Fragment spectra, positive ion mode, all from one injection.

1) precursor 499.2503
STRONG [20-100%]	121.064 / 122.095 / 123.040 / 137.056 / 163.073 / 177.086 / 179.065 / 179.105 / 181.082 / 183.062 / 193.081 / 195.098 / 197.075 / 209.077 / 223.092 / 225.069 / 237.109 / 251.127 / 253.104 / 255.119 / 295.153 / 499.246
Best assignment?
Fragments with one fitting formula: 122.095 C8H12N+. tR 446 s.

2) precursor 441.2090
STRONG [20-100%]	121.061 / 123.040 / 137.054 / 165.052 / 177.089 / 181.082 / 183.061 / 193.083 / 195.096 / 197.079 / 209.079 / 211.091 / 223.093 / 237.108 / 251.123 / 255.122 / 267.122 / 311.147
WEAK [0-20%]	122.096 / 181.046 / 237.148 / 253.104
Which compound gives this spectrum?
Ion C20H34NaO9+, likely [M+Na]+ of C20H34O9; structure open. A better scan would help confirm this. tR 435 s.
Peak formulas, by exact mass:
121.061: C6H10NaO+
177.089: C11H13O2+
181.046: C7H10NaO4+
181.082: C8H14NaO3+
183.061: C7H12NaO4+
197.079: C10H13O4+
209.079: C11H13O4+
223.093: C10H16NaO4+
237.108: C11H18NaO4+
237.148: C14H21O3+
251.123: C12H20NaO4+
255.122: C13H19O5+
311.147: C16H23O6+

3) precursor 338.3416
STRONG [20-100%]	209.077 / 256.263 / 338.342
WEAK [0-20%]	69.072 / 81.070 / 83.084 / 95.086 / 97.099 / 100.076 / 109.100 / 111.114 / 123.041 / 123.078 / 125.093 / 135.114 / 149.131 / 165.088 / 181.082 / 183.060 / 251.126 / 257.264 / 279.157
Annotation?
Best ion formula, uncertain: C22H44NO+. tR 405 s.

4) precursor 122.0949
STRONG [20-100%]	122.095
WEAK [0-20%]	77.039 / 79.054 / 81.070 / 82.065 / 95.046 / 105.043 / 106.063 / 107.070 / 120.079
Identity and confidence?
Fragments with one fitting formula: 120.079 C8H10N+, 107.070 C4H11O3+, 82.065 C5H8N+, 81.070 C6H9+, 79.054 C6H7+. Often a marker: 120.079 (phenylalanine immonium); isomers are possible. tR 421 s.

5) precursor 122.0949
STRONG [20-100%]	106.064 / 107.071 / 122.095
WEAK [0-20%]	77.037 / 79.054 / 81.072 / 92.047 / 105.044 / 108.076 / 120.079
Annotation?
Neutral losses: C2H7N to 77.037. Fragments with one fitting formula: 120.079 C8H10N+, 106.064 C7H8N+, 79.054 C6H7+. Often a marker: 120.079 (phenylalanine immonium); isomers are possible. tR 423 s.

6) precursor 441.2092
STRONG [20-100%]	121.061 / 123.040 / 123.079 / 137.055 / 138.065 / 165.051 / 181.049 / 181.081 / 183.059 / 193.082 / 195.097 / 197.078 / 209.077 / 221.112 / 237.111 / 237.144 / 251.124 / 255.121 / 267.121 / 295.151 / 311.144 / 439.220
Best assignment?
Ion C20H34NaO9+, likely [M+Na]+ of C20H34O9; structure open. A better scan would help confirm this. tR 396 s.
Peak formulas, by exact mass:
121.061: C6H10NaO+
123.079: C8H11O+
165.051: C7H10NaO3+
181.049: C9H9O4+
181.081: C8H14NaO3+
193.082: C9H14NaO3+
195.097: C9H16NaO3+
197.078: C8H14NaO4+
209.077: C9H14NaO4+
221.112: C11H18NaO3+
237.111: C13H17O4+
237.144: C12H22NaO3+
251.124: C12H20NaO4+
255.121: C13H19O5+
267.121: C14H19O5+
295.151: C16H23O5+
311.144: C14H24NaO6+

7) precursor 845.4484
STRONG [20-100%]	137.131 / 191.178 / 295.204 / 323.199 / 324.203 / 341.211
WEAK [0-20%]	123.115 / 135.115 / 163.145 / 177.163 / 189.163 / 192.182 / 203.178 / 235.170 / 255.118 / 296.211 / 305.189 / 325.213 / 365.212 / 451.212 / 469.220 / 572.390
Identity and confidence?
Fragments with one fitting formula: 137.131 C10H17+. tR 408 s.

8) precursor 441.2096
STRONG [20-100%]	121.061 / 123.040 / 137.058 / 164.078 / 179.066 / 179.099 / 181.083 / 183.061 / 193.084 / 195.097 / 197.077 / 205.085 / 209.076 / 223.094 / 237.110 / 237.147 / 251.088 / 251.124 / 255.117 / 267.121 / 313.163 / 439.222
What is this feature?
Ion C20H34NaO9+, likely [M+Na]+ of C20H34O9; structure open. A better scan would help confirm this. tR 436 s.
Peak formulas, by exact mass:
121.061: C6H10NaO+
137.058: C8H9O2+
179.066: C8H12NaO3+
183.061: C7H12NaO4+
193.084: C11H13O3+
195.097: C9H16NaO3+
197.077: C8H14NaO4+
205.085: C12H13O3+
209.076: C9H14NaO4+
223.094: C12H15O4+
237.110: C13H17O4+
237.147: C14H21O3+
251.088: C11H16NaO5+
251.124: C12H20NaO4+
267.121: C14H19O5+
313.163: C16H25O6+

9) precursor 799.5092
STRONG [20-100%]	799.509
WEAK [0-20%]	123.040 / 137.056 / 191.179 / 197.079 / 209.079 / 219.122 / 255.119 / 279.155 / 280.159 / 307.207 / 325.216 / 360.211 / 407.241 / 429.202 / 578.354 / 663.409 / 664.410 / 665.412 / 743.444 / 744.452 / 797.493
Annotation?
Neutral losses: C4H8 to 743.444. tR 394 s.

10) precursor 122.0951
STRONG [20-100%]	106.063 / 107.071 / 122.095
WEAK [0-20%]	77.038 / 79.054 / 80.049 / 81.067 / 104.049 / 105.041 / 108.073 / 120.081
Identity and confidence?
Neutral losses: C2H7N to 77.038. Fragments with one fitting formula: 120.081 C8H10N+, 80.049 C5H6N+, 79.054 C6H7+, 77.038 C6H5+. Often a marker: 120.081 (phenylalanine immonium); isomers are possible. tR 425 s.

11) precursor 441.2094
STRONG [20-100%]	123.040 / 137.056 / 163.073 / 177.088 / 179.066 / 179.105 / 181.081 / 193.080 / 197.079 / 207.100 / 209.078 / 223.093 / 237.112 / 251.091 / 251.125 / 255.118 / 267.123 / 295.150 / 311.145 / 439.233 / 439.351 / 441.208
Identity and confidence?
Ion C20H34NaO9+, likely [M+Na]+ of C20H34O9; structure open. A better scan would help confirm this. tR 403 s.
Peak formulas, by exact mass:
137.056: C6H10NaO2+
177.088: C9H14NaO2+
179.066: C8H12NaO3+
179.105: C11H15O2+
181.081: C8H14NaO3+
197.079: C10H13O4+
207.100: C12H15O3+
209.078: C9H14NaO4+
223.093: C10H16NaO4+
251.125: C14H19O4+
255.118: C11H20NaO5+
295.150: C14H24NaO5+
441.208: precursor

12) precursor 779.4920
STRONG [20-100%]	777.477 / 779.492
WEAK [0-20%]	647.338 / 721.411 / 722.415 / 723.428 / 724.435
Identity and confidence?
Best ion formula, uncertain: C43H71O12+. Another ion of the same compound would help confirm this. tR 420 s.

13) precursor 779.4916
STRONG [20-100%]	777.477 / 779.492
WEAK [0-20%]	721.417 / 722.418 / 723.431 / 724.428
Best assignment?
Best ion formula, uncertain: C43H71O12+. Another ion of the same compound would help confirm this. tR 419 s.

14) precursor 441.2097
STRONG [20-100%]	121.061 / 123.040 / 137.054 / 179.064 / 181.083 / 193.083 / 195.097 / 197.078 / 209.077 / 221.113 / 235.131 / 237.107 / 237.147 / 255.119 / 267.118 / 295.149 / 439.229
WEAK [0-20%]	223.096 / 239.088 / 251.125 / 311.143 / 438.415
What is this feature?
Ion C20H34NaO9+, likely [M+Na]+ of C20H34O9; structure open. A better scan would help confirm this. tR 433 s.
Peak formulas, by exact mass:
121.061: C6H10NaO+
181.083: C8H14NaO3+
195.097: C9H16NaO3+
197.078: C10H13O4+
209.077: C9H14NaO4+
221.113: C11H18NaO3+
223.096: C12H15O4+
235.131: C14H19O3+
237.107: C11H18NaO4+
237.147: C14H21O3+
251.125: C14H19O4+
255.119: C11H20NaO5+
267.118: C12H20NaO5+
295.149: C14H24NaO5+
311.143: C14H24NaO6+

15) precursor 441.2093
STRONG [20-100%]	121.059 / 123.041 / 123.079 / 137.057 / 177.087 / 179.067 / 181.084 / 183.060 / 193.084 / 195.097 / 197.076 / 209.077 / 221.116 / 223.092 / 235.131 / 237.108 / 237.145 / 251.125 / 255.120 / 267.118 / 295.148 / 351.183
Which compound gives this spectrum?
Ion C20H34NaO9+, likely [M+Na]+ of C20H34O9; structure open. A better scan would help confirm this. tR 416 s.
Peak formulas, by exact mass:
123.079: C8H11O+
137.057: C6H10NaO2+
177.087: C9H14NaO2+
179.067: C8H12NaO3+
181.084: C10H13O3+
193.084: C11H13O3+
195.097: C9H16NaO3+
209.077: C9H14NaO4+
221.116: C13H17O3+
223.092: C10H16NaO4+
235.131: C14H19O3+
237.108: C11H18NaO4+
237.145: C12H22NaO3+
251.125: C14H19O4+
255.120: C13H19O5+
267.118: C12H20NaO5+
295.148: C14H24NaO5+

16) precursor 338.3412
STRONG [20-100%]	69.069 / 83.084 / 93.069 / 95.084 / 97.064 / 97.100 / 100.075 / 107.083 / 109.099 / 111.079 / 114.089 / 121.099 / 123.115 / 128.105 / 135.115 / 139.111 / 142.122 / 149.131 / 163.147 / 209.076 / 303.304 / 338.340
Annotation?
Ion C22H44NO+, likely [M+H]+ of C22H43NO; structure open. tR 413 s.
Peak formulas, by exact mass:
69.069: C5H9+
83.084: C6H11+
93.069: C7H9+
95.084: C7H11+
97.064: C6H9O+
97.100: C7H13+
100.075: C5H10NO+
111.079: C7H11O+
123.115: C9H15+
128.105: C7H14NO+
135.115: C10H15+
139.111: C9H15O+
142.122: C8H16NO+
149.131: C11H17+
163.147: C12H19+
303.304: C22H39+ loss of H2O + NH3
338.340: precursor

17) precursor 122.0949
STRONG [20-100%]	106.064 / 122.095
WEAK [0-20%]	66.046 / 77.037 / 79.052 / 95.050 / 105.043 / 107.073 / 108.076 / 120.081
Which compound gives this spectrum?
Ion C8H12N+, likely [M+H]+ of C8H11N; structure open. tR 429 s.
Peak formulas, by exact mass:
77.037: C6H5+ loss of C2H7N
106.064: C7H8N+ loss of CH4
107.073: C7H9N+•
122.095: precursor
Chance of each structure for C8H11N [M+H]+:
2,4,6-Trimethylpyridine, Cc1cc(C)nc(C)c1 0.21
3,5-Xylidine, Cc1cc(C)cc(N)c1 0.04
2,3-Xylidine, Cc1cccc(N)c1C 0.03
2,4-Dimethylaniline, Cc1ccc(N)c(C)c1 0.03
not listed 0.69

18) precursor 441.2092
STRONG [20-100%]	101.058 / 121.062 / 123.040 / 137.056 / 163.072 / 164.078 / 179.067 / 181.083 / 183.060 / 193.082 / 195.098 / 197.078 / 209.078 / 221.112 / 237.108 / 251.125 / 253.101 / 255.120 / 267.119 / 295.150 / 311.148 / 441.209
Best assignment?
Ion C20H34NaO9+, likely [M+Na]+ of C20H34O9; structure open. A better scan would help confirm this. tR 429 s.
Peak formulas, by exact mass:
101.058: C5H9O2+
121.062: C6H10NaO+
137.056: C6H10NaO2+
163.072: C8H12NaO2+
179.067: C8H12NaO3+
181.083: C8H14NaO3+
183.060: C7H12NaO4+
193.082: C9H14NaO3+
195.098: C9H16NaO3+
197.078: C8H14NaO4+
209.078: C11H13O4+
221.112: C11H18NaO3+
237.108: C11H18NaO4+
267.119: C12H20NaO5+
295.150: C14H24NaO5+
441.209: precursor

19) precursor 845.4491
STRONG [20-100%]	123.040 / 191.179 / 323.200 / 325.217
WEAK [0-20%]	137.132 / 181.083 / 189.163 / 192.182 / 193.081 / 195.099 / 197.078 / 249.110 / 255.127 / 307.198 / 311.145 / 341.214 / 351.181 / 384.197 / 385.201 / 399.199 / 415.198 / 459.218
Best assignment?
Fragments with one fitting formula: 137.132 C10H17+. tR 392 s.

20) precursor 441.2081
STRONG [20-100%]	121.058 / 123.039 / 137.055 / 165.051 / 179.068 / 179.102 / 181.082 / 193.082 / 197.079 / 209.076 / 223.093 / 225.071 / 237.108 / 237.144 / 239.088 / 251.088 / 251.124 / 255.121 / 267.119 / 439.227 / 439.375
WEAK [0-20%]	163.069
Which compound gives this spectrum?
Ion C20H34NaO9+, likely [M+Na]+ of C20H34O9; structure open. A better scan would help confirm this. tR 438 s.
Peak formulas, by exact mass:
137.055: C6H10NaO2+
165.051: C7H10NaO3+
179.102: C9H16NaO2+
181.082: C8H14NaO3+
193.082: C9H14NaO3+
197.079: C10H13O4+
209.076: C9H14NaO4+
223.093: C10H16NaO4+
225.071: C9H14NaO5+
237.108: C11H18NaO4+
237.144: C12H22NaO3+
239.088: C10H16NaO5+
251.124: C12H20NaO4+
255.121: C13H19O5+
267.119: C12H20NaO5+

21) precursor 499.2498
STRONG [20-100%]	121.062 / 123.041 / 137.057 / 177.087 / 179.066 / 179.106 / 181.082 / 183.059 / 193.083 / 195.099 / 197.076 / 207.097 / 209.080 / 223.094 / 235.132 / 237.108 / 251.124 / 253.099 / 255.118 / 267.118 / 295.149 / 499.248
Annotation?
Ranked ion formulas (unconfirmed): C23H40NaO10+ (score 0.08, explains 96%). tR 444 s.

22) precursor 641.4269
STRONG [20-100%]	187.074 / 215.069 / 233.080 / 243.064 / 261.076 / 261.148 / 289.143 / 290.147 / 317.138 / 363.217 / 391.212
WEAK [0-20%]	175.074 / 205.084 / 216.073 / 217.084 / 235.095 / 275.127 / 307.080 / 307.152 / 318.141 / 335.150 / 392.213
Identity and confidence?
Best ion formula, uncertain: C35H61O10+. Another ion of the same compound would help confirm this. tR 408 s.

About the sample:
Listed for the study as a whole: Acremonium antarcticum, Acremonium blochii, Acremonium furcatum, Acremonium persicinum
MS platform: impact HD
Preparation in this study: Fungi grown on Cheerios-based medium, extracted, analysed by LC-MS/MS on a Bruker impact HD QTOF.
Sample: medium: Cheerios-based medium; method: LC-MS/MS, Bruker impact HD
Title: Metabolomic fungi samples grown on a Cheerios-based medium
